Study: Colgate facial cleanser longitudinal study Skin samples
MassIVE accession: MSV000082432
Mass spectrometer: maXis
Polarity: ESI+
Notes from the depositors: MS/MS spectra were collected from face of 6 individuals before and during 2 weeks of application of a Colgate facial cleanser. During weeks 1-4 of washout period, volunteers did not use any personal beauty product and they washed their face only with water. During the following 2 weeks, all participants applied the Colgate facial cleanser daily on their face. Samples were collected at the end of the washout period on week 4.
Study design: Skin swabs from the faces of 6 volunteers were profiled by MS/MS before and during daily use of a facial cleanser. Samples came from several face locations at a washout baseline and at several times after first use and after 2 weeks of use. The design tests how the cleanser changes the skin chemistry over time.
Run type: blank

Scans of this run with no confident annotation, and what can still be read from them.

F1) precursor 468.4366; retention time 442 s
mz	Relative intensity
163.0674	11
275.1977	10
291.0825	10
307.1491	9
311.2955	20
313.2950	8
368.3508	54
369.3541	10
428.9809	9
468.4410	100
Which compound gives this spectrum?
Composition C29H58NO3+; not identified further. A better scan would help confirm this.

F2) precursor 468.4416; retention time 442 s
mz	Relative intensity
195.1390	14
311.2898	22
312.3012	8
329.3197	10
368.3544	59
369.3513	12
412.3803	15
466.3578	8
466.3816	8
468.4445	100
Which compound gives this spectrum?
Tentative composition C29H58NO3+.
Peak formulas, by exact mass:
195.1390 C12H19O2+
368.3544 C23H46NO2+ (loss of C6H12O)
369.3513 C27H45+ (loss of C2H13NO3)
412.3803 C25H50NO3+ (loss of C4H8)
468.4445 C29H58NO3+ precursor
Possible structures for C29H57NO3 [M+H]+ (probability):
CCCCCCCCCCCCCCCCCC(=O)OCCN1C(C)(C)CC(O)CC1(C)C 12%
not listed 88%

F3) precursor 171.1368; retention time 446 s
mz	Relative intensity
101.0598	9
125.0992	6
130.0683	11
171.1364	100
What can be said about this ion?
Tentative composition C10H19O2+.

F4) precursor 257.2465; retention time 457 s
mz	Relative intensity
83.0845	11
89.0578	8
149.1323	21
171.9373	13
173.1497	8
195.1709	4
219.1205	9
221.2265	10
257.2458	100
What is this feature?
Ion C16H33O2+, likely [M+H]+ of C16H32O2; structure open.

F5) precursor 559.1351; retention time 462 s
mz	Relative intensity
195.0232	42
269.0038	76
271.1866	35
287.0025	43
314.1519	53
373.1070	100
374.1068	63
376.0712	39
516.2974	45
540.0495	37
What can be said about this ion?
Formula candidates: C24H28N2NaO10S+, score 0.08.

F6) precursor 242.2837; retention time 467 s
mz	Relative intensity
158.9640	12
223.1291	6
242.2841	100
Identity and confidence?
Tentative composition C16H36N+. A better scan would help confirm this.

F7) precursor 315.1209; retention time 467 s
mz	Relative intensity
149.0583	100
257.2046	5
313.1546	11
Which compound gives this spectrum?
Tentative composition C18H19O5+.
Peak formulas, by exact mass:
149.0583 C9H9O2+ (loss of C9H10O3)
Possible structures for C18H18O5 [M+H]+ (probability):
Diethylene glycol dibenzoate, O=C(OCCOCCOC(=O)c1ccccc1)c1ccccc1 29%
not listed 71%

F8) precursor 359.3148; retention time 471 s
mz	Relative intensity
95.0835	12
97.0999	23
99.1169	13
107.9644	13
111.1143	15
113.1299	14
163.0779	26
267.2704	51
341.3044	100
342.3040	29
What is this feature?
Composition C21H43O4+; not identified further. A better scan would help confirm this.

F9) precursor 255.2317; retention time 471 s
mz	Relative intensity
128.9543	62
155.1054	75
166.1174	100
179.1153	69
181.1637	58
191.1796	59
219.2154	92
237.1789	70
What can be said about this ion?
Tentative composition C16H31O2+. Some main peaks are unassigned, so the spectrum may be mixed.

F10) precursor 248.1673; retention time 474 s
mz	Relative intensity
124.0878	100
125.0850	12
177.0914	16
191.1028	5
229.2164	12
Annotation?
Ion C12H19N6+, likely [M+H]+ of C12H18N6; structure open. The selected precursor is its M+1 isotope peak.

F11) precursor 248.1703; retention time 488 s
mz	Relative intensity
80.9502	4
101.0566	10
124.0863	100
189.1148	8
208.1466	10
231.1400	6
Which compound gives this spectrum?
No annotation.

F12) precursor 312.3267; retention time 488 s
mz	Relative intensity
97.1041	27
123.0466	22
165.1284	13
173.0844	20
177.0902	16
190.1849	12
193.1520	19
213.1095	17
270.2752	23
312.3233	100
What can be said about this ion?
Composition C20H42NO+; not identified further. A better scan would help confirm this.

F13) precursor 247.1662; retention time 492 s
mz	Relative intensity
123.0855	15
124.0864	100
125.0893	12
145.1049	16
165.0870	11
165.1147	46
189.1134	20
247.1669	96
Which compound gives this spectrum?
Composition C12H19N6+; not identified further. A better scan would help confirm this.
Peak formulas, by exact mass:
124.0864 C6H10N3+ (loss of C6H9N3)
165.0870 C6H9N6+ (loss of C6H10)
189.1134 C10H13N4+ (loss of C2H6N2)
247.1669 C12H19N6+ precursor

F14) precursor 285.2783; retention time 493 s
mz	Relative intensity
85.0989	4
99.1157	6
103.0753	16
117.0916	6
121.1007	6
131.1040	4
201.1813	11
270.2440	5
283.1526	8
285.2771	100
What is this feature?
Ion C18H37O2+, likely [M+H]+ of C18H36O2; structure open.

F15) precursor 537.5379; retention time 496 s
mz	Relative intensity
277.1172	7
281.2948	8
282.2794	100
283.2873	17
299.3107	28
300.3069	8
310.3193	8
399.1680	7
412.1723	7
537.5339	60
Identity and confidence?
[M+H]+ of C34H68N2O2; a weak lead is N-[2-(hexadecanoylamino)ethyl]hexadecanamide, CCCCCCCCCCCCCCCC(=O)NCCNC(=O)CCCCCCCCCCCCCCC or something close to it. Class: Fatty Acyls. A better scan would help confirm this.
Peak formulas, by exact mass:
281.2948 C18H37N2+
282.2794 C18H36NO+
537.5339 C34H69N2O2+ precursor
Possible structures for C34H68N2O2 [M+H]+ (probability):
N-[2-(hexadecanoylamino)ethyl]hexadecanamide, CCCCCCCCCCCCCCCC(=O)NCCNC(=O)CCCCCCCCCCCCCCC 63%
not listed 37%

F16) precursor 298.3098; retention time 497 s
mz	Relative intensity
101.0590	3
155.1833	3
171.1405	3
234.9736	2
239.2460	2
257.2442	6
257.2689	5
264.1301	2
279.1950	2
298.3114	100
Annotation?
Ion C19H40NO+, likely [M+H]+ of C19H39NO; structure open.

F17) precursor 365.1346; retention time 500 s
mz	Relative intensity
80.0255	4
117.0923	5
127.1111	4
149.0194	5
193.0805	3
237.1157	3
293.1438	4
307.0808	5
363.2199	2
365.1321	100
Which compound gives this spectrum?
Tentative composition C20H22NaO5+. A better scan would help confirm this.

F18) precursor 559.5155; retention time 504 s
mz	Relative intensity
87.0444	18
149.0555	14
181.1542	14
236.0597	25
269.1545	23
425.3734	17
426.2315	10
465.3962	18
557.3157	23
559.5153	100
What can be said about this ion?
Tentative composition C34H68N2NaO2+. This ion alone may not settle the call.

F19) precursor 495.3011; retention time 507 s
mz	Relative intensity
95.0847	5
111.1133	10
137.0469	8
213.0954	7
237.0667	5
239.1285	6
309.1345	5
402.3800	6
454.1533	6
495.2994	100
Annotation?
Composition C29H45NaO3P+; not identified further. This ion alone may not settle the call.

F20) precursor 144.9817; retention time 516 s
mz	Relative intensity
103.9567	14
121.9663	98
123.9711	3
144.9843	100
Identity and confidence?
Reads as inorganic or metal-containing ion.

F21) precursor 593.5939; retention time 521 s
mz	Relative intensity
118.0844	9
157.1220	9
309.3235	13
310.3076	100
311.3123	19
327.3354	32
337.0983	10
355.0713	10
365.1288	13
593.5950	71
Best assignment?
Tentative composition C38H77N2O2+.
Peak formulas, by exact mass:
157.1220 C9H17O2+
309.3235 C20H41N2+
310.3076 C20H40NO+
327.3354 C20H43N2O+
593.5950 C38H77N2O2+ precursor
Possible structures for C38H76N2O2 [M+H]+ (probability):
CCCCCCCCCCCCCCCCCC(=O)NCCNC(=O)CCCCCCCCCCCCCCCCC 44%
not listed 56%

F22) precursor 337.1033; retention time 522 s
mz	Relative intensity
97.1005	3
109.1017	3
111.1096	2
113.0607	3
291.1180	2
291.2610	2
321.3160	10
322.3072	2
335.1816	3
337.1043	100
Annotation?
By mass alone: 113.0607 C6H9O2+, 109.1017 C8H13+, 97.1005 C7H13+.

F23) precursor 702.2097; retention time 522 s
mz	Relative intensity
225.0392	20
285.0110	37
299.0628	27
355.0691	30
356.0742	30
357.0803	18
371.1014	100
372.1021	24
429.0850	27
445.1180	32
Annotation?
Reads as siloxane background ion. A better scan would help confirm this.

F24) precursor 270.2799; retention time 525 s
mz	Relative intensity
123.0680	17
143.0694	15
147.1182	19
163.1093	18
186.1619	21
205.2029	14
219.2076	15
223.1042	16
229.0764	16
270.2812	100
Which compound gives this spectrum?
Tentative composition C17H36NO+. A better scan would help confirm this. Some main peaks are unassigned, so the spectrum may be mixed.

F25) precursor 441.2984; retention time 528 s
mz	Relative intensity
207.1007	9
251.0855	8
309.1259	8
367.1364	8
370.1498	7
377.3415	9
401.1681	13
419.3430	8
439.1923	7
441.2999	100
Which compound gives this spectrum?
Tentative composition C26H42NaO4+. This ion alone may not settle the call.

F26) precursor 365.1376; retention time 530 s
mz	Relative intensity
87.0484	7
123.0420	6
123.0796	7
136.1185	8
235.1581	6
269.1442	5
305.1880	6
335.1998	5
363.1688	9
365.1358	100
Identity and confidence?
Tentative composition C20H22NaO5+. A better scan would help confirm this.

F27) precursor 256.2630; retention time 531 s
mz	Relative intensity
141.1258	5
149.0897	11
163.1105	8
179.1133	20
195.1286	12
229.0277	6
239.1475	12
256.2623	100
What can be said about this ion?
Tentative composition C16H34NO+.

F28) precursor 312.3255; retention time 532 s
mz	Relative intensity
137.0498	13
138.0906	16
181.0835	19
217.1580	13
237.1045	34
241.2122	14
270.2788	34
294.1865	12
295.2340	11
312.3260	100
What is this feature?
Tentative composition C20H42NO+. A better scan would help confirm this.

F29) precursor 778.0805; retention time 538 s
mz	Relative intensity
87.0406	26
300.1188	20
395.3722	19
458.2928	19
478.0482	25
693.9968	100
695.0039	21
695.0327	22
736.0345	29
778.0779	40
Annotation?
Precursor loses C3H6 to 736.0345.

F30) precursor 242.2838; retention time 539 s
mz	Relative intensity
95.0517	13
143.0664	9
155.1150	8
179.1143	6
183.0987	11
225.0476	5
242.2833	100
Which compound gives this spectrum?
Composition C16H36N+; not identified further.

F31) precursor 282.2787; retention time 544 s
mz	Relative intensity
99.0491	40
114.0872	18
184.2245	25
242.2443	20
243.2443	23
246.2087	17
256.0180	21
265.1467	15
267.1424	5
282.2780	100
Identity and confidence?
Tentative composition C18H36NO+. Some main peaks are unassigned, so the spectrum may be mixed.

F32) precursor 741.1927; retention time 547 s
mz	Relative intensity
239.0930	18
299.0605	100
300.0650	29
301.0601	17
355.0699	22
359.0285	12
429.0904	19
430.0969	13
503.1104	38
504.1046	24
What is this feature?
Reads as siloxane background ion.

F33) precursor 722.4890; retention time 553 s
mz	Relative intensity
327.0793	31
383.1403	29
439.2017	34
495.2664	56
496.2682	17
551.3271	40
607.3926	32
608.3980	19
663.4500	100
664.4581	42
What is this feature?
Tentative composition C44H69NO5P+.
Peak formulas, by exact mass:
439.2017 C26H32O4P+
495.2664 C30H40O4P+
551.3271 C34H48O4P+ (loss of C10H21NO)
607.3926 C38H56O4P+ (loss of C6H13NO)
663.4500 C42H64O4P+ (loss of C2H5NO)

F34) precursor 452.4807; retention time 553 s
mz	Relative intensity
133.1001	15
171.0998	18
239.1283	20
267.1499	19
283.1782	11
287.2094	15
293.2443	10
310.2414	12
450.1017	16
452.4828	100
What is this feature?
Composition C30H62NO+; not identified further. A better scan would help confirm this.
